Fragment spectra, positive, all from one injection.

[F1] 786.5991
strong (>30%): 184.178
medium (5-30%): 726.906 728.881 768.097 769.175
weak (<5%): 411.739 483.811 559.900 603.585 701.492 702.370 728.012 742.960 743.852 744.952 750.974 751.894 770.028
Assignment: Best ion formula, uncertain: C44H85NO8P+. Some main peaks are unassigned, so the spectrum may be mixed. tR 84.7 min.

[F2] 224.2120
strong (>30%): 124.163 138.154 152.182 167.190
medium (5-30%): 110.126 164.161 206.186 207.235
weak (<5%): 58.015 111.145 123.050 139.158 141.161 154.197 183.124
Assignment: Composition C13H26N3+; not identified further. A better scan would help confirm this. Some main peaks are unassigned, so the spectrum may be mixed. tR 84.6 min.

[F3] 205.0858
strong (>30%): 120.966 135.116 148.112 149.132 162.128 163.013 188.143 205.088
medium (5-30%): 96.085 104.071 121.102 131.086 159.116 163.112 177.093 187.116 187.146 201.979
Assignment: Mass differences fit C2H2O3 to 131.086. Best ion formula, uncertain: C12H13O3+. This spectrum alone may not be enough to confirm it. tR 84.8 min.

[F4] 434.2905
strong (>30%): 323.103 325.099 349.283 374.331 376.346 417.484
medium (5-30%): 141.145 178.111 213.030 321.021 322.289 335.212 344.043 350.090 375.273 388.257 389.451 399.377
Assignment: Best ion formula, uncertain: C25H40NO5+. A better scan would help confirm this. Some main peaks are unassigned, so the spectrum may be mixed. tR 84.3 min.

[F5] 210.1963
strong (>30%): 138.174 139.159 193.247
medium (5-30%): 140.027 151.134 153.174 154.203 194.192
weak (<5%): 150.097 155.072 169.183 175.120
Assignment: Composition C12H24N3+; not identified further. A better scan would help confirm this. Some main peaks are unassigned, so the spectrum may be mixed. tR 84.7 min.

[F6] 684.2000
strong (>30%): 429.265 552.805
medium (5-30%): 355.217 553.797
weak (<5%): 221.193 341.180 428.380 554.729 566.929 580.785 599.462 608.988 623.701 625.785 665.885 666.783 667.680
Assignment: Likely siloxane background ion. A better scan would help confirm this. tR 84.3 min.

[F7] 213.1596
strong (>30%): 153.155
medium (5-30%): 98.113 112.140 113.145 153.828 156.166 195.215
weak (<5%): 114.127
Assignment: Best ion formula, uncertain: C11H21N2O2+. Some main peaks are unassigned, so the spectrum may be mixed. tR 85.6 min.

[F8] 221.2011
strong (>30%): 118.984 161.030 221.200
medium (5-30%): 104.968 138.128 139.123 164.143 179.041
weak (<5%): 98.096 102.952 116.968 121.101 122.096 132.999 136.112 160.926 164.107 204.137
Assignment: Best ion formula, uncertain: C14H25N2+. This ion alone may not settle the call. tR 85.5 min.

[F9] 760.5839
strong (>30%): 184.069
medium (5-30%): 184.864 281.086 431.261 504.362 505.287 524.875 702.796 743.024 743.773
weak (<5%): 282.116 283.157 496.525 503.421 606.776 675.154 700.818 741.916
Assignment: Composition C42H83NO8P+; not identified further. Some main peaks are unassigned, so the spectrum may be mixed. tR 84.9 min.

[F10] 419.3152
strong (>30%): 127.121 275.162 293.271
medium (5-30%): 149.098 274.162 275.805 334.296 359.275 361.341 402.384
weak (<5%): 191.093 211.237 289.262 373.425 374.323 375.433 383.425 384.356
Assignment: Best ion formula, uncertain: C26H43O4+. tR 84.3 min.

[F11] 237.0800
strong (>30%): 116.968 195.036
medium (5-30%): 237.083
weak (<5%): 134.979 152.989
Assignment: Likely calcium adduct ion: CaC8H21O3S+. tR 85.2 min.

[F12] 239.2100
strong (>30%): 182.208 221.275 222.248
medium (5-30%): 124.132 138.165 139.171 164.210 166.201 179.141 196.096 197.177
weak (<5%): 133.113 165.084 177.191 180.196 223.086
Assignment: Best ion formula, uncertain: C14H27N2O+. A better scan would help confirm this. Some main peaks are unassigned, so the spectrum may be mixed. tR 84.9 min.

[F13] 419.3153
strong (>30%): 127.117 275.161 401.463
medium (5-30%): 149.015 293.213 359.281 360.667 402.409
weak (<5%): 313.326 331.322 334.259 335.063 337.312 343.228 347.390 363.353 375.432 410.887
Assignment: Best ion formula, uncertain: C26H43O4+. A better scan would help confirm this. tR 85.3 min.

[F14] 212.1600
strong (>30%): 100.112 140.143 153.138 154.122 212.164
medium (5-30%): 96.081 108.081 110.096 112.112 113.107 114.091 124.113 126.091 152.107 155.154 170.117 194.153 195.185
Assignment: Not annotated. tR 84.7 min.

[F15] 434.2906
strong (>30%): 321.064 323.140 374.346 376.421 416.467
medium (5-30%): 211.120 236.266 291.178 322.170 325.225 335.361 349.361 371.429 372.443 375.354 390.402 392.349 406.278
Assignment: Best ion formula, uncertain: C25H40NO5+. A better scan would help confirm this. Some main peaks are unassigned, so the spectrum may be mixed. tR 85.5 min.

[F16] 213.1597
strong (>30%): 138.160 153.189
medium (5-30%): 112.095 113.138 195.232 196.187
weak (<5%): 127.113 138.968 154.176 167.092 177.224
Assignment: Composition C11H21N2O2+; not identified further. A better scan would help confirm this. Some main peaks are unassigned, so the spectrum may be mixed. tR 84.5 min.

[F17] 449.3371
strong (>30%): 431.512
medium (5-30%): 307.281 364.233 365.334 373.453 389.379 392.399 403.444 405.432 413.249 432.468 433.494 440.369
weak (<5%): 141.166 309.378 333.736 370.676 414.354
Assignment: Best ion formula, uncertain: C26H45N2O4+. A better scan would help confirm this. Some main peaks are unassigned, so the spectrum may be mixed. tR 85.2 min.

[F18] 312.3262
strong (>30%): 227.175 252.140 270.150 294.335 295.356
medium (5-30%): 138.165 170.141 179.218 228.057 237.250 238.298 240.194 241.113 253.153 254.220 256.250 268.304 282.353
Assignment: Best ion formula, uncertain: C20H42NO+. A better scan would help confirm this. Some main peaks are unassigned, so the spectrum may be mixed. tR 85.5 min.

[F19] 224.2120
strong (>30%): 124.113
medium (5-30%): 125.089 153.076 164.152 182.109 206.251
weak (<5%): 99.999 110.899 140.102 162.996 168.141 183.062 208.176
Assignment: Ion C13H26N3+, likely [M+H]+ of C13H25N3; structure open. A better scan would help confirm this. tR 85.7 min.

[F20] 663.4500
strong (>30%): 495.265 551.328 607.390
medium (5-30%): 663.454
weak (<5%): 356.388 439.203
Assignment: Mass differences fit C4H8 to 607.390. Fragments: 607.390 C38H56O4P+, 551.328 C34H48O4P+, 495.265 C30H40O4P+, 439.203 C26H32O4P+. Likely Tris(2,4-di-tert-butylphenyl)phosphate, CC(C)(C)c1ccc(OP(=O)(Oc2ccc(C(C)(C)C)cc2C(C)(C)C)Oc2ccc(C(C)(C)C)cc2C(C)(C)C)c(C(C)(C)C)c1 (C42H63O4P, [M+H]+). Class: Organic phosphoric acids and derivatives. tR 84.2 min.
Possible structures for C42H63O4P [M+H]+ (probability): Tris(2,4-di-tert-butylphenyl)phosphate, CC(C)(C)c1ccc(OP(=O)(Oc2ccc(C(C)(C)C)cc2C(C)(C)C)Oc2ccc(C(C)(C)C)cc2C(C)(C)C)c(C(C)(C)C)c1, p=0.80; tris(3,5-ditert-butylphenyl) phosphate, CC(C)(C)c1cc(OP(=O)(Oc2cc(C(C)(C)C)cc(C(C)(C)C)c2)Oc2cc(C(C)(C)C)cc(C(C)(C)C)c2)cc(C(C)(C)C)c1, p=0.04; something else, p=0.16

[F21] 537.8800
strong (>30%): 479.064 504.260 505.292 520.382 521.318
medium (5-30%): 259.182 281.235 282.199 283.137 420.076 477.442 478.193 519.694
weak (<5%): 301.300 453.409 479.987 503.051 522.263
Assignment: Likely inorganic or metal-containing ion. A better scan would help confirm this. tR 85.3 min.

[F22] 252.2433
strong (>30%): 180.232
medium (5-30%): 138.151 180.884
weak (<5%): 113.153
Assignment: Composition C15H30N3+; not identified further. A better scan would help confirm this. Some main peaks are unassigned, so the spectrum may be mixed. tR 85.0 min.

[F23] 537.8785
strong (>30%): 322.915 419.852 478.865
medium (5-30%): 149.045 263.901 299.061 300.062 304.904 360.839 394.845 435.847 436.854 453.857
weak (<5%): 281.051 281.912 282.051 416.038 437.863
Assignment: Likely inorganic or metal-containing ion. tR 84.2 min.

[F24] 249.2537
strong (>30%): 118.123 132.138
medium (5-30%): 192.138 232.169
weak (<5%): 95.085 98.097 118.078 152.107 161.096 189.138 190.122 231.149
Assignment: Small ions: 132.138 C7H18NO+, 118.123 C6H16NO+. tR 84.9 min.

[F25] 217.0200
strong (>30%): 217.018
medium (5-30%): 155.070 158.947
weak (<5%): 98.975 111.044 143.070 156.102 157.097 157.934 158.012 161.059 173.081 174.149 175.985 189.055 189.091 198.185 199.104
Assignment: Unknown. tR 84.7 min.

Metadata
Organism or sample type: Homo sapiens
MS platform: LTQ Orbitrap Velos
Preparation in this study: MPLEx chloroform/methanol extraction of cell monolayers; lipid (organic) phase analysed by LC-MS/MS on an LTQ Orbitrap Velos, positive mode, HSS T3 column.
Run details: method: lipidomics LC-MS/MS positive mode, HSS T3 column, LTQ Orbitrap Velos; time: 24 h; material: primary human airway epithelial cells; treatment: mock infection
Title: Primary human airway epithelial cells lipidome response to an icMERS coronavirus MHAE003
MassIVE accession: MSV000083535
